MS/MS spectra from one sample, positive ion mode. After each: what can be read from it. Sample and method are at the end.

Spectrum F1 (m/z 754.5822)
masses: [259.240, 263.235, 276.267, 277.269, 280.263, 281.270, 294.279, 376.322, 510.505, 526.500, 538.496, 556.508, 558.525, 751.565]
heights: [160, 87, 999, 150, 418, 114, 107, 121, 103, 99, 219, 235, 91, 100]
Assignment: Best ion formula, uncertain: C43H80NO9+. This ion alone may not settle the call. RT 545 s.

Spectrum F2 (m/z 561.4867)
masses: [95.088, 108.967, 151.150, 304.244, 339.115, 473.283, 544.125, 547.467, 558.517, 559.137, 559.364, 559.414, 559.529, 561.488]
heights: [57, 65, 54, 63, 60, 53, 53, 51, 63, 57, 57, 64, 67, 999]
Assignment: Best ion formula, uncertain: C36H65O4+. RT 651 s.

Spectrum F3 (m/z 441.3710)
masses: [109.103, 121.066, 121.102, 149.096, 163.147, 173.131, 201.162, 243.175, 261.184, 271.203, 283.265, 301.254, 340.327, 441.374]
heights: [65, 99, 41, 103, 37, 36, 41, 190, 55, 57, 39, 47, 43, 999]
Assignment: Best ion formula, uncertain: C30H49O2+. Estimated probability 0.58. RT 482 s.
Fragment ions: 121.066: C8H9O+; 121.102: C9H13+; 149.096: C10H13O+; 243.175: C17H23O+; 283.265: C18H35O2+; 301.254: C21H33O+; 441.374: precursor

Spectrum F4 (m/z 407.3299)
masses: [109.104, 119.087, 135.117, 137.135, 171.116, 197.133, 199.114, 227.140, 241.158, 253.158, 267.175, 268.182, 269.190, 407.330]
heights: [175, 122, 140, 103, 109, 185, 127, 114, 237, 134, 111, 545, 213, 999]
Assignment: Best ion formula, uncertain: C29H43O+. RT 550 s.

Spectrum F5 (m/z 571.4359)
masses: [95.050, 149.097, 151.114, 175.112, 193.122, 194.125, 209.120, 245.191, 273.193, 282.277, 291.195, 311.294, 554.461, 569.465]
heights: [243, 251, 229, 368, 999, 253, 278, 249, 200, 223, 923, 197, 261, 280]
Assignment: Best ion formula, uncertain: C36H59O5+. RT 515 s.

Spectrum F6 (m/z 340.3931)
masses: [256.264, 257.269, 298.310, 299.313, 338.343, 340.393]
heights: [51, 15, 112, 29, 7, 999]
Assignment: Best ion formula, uncertain: C23H50N+. Possibly formed in the source. RT 495 s.

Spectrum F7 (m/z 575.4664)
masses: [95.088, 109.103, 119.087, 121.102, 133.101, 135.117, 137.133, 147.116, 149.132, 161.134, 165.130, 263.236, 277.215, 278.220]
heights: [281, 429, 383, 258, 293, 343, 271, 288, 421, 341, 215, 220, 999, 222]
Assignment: Best ion formula, uncertain: C36H63O5+. This scan alone may not settle the call. Estimated probability 0.79. RT 499 s.
Fragment ions: 109.103: C8H13+; 119.087: C9H11+; 121.102: C9H13+; 133.101: C10H13+; 135.117: C10H15+; 137.133: C10H17+; 147.116: C11H15+; 149.132: C11H17+; 161.134: C12H17+

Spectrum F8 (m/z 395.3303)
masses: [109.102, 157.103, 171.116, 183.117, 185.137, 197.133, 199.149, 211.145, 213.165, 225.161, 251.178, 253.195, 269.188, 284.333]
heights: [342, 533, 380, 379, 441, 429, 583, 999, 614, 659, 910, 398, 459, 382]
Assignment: Best ion formula, uncertain: C28H43O+. Some main peaks are unassigned, so the spectrum may be mixed. RT 516 s.

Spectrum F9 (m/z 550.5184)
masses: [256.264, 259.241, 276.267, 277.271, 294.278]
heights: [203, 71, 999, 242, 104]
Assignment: Best ion formula, uncertain: C35H68NO3+. This ion alone may not settle the call. RT 583 s.

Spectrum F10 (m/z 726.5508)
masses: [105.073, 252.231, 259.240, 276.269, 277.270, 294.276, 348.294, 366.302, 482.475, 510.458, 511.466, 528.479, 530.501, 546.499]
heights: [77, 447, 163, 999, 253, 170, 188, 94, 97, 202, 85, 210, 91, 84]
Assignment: Best ion formula, uncertain: C41H76NO9+. This ion alone may not settle the call. RT 517 s.

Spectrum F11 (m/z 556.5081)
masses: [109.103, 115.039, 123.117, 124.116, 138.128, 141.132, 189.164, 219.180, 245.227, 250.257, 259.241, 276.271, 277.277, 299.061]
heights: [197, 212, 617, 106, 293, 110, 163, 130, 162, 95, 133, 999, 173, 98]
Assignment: Best ion formula, uncertain: C37H66NO2+. Estimated probability 0.81. RT 562 s.
Fragment ions: 109.103: C8H13+; 123.117: C9H15+; 138.128: C9H16N+; 189.164: C14H21+; 245.227: C18H29+; 259.241: C19H31+; 276.271: C19H34N+

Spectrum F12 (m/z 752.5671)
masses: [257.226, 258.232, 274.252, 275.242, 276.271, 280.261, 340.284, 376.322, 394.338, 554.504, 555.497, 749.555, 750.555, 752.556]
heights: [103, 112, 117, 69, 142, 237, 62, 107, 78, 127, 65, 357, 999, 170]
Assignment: Best ion formula, uncertain: C43H78NO9+. RT 530 s.

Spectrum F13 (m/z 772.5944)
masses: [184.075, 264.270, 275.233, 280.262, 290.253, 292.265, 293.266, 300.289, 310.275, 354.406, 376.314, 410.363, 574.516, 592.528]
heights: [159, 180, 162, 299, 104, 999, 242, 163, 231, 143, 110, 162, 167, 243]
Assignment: Likely the lipid HexCer 37:2;O4 (C43H81NO10, [M+H]+). Estimated probability 0.80. RT 518 s.
Fragment ions: 184.075: C9H12O4+•; 264.270: C18H34N+; 292.265: C19H34NO+; 300.289: C18H38NO2+; 310.275: C19H36NO2+; 376.314: C28H40+•; 410.363: C25H48NO3+; 592.528: C41H68O2+•

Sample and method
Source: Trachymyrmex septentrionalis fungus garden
Instrument: maXis
Method: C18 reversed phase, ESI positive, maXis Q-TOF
Material: ant trash material
Extract: dichloromethane:methanol 2:1
Dataset: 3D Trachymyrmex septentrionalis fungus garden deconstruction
